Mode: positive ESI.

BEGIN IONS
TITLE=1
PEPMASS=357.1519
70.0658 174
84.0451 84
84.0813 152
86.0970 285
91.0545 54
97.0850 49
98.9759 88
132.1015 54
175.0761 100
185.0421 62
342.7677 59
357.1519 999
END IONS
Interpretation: Low-mass fragments fit 91.0545 C7H7+, 86.0970 C5H12N+, 84.0813 C5H10N+, 84.0451 C4H6NO+. CE 27.5.

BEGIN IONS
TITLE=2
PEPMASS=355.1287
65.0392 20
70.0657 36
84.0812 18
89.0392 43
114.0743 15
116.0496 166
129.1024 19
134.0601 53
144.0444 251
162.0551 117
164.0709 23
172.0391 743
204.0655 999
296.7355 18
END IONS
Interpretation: Low-mass fragments fit 144.0444 C9H6NO+, 116.0496 C8H6N+. CE 27.5.

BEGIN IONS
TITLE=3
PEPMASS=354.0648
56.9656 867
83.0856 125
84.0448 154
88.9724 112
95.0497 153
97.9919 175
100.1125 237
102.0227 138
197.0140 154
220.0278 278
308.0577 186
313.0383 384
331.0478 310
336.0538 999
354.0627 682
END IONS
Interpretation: Low-mass fragments fit 100.1125 C6H14N+, 95.0497 C6H7O+, 84.0448 C4H6NO+, 83.0856 C6H11+. CE 27.5.

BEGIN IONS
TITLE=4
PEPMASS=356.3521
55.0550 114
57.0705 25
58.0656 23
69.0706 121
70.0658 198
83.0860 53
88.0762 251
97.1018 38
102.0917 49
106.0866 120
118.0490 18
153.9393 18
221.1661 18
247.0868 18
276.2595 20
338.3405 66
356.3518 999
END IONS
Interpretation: [M+H]+ of C22H45NO2; probably n-oleyldiethanolamine, CCCCCCCCC=CCCCCCCCCN(CCO)CCO or a near isomer. CE 27.5.
Candidates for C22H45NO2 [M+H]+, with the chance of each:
n-oleyldiethanolamine, CCCCCCCCC=CCCCCCCCCN(CCO)CCO: 72%
none of these: 28%
Assigned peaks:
356.3518: C22H46NO2+ precursor
106.0866: C4H12NO2+
102.0917: C5H12NO+
97.1018: C7H13+
88.0762: C4H10NO+
83.0860: C6H11+
70.0658: C4H8N+
69.0706: C5H9+
58.0656: C3H8N+
57.0705: C4H9+
55.0550: C4H7+

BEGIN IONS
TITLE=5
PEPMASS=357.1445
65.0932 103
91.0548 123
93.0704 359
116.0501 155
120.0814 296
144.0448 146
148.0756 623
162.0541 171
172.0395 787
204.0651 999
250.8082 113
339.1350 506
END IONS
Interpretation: Ion C19H21N2O5+, likely [M+H]+ of C19H20N2O5; structure open. CE 27.5.
Assigned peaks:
339.1350: C19H19N2O4+ loss of H2O
204.0651: C11H10NO3+
172.0395: C10H6NO2+
148.0756: C9H10NO+
144.0448: C9H6NO+
120.0814: C8H10N+
116.0501: C8H6N+
93.0704: C7H9+
91.0548: C7H7+

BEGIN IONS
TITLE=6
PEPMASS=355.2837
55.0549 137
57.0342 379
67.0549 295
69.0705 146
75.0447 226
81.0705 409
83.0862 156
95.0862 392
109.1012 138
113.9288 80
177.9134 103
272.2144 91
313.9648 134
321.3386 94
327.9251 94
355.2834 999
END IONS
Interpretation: A weak lead: MG 18:2, C21H38O4, [M+H]+. CE 27.5.
Assigned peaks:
355.2834: C21H39O4+ precursor
272.2144: C19H28O+•
109.1012: C8H13+
95.0862: C7H11+
83.0862: C6H11+
81.0705: C6H9+
75.0447: C3H7O2+
69.0705: C5H9+
67.0549: C5H7+
57.0342: C3H5O+
55.0549: C4H7+

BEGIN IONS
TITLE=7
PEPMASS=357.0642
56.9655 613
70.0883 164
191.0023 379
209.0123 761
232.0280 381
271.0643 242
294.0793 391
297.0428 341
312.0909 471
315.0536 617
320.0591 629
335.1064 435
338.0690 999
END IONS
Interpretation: Precursor loses C2H2O to 315.0536, C2H4O2 to 297.0428, C3H2O3 to 271.0643. CE 27.5.

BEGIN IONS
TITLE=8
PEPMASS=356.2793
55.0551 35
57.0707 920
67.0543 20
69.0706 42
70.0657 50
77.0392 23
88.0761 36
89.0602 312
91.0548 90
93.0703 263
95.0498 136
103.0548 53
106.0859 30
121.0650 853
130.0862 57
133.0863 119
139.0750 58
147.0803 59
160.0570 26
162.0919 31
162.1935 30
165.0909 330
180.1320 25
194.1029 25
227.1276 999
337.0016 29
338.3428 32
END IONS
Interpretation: [M+NH4]+ of C20H34O4, probably CC(C)(C)CC(C)(C)c1ccc(OCCOCCOCCO)cc1. Class: Benzene and substituted derivatives. CE 27.5.
Candidates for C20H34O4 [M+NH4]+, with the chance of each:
CC(C)(C)CC(C)(C)c1ccc(OCCOCCOCCO)cc1: 73%
none of these: 27%
Assigned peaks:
227.1276: C12H19O4+
165.0909: C10H13O2+
147.0803: C10H11O+
139.0750: C8H11O2+
121.0650: C8H9O+
103.0548: C8H7+
95.0498: C6H7O+
93.0703: C7H9+
91.0548: C7H7+
69.0706: C5H9+
57.0707: C4H9+

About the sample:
Organism listed for the study: Marchantia polymorpha
Mass spectrometer: Q Exactive
Title: Reference metabolome of Marchantia polymorpha, several tissues, redundant spectra removed
